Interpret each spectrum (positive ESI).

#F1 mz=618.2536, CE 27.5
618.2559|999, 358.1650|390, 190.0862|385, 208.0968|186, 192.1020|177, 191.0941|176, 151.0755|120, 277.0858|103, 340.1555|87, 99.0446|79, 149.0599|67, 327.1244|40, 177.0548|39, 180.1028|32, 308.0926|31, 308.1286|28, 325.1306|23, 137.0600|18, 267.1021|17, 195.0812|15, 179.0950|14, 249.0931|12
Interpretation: Ranked ion formulas (unconfirmed): C31H40NO12+ (95% of fragment height). If C31H40NO12+: main product ions: 358.1650 C20H24NO5+, 340.1555 C20H22NO4+, 308.1286 C19H18NO3+, 308.0926 C18H14NO4+, 277.0858 C18H13O3+, 267.1021 C17H15O3+, 208.0968 C11H14NO3+, 192.1020 C11H14NO2+, 190.0862 C11H12NO2+, 180.1028 C10H14NO2+, 177.0548 C10H9O3+, 151.0755 C9H11O2+, 149.0599 C9H9O2+, 137.0600 C8H9O2+, 99.0446 C5H7O2+. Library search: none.

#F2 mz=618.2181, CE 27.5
340.1180|999 "C19H18NO5+", 322.1073|565 "C19H16NO4+", 307.0836|535 "C18H13NO4+•", 618.2172|255 "C30H36NO13+ precursor", 310.1071|240 "C18H16NO4+", 358.1283|218 "C19H20NO6+", 309.0992|122 "C18H15NO4+•", 600.2045|110, 308.0919|94 "C18H14NO4+", 295.0827|83 "C14H15O7+", 294.0760|76 "C17H12NO4+", 279.0901|62, 292.0608|58 "C17H10NO4+"
Interpretation: Tentative composition C30H36NO13+.

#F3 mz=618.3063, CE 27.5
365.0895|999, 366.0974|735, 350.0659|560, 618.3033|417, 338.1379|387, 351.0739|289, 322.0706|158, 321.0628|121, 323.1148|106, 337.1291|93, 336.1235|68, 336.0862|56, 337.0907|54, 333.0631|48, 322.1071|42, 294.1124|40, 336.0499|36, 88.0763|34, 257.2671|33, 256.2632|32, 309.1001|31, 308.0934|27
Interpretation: Ranked ion formulas (unconfirmed): C36H44NO8+ (98% of fragment height). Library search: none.

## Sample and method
Species named by the depositors: Coptis chinensis
Acquired on: Q Exactive
Dataset: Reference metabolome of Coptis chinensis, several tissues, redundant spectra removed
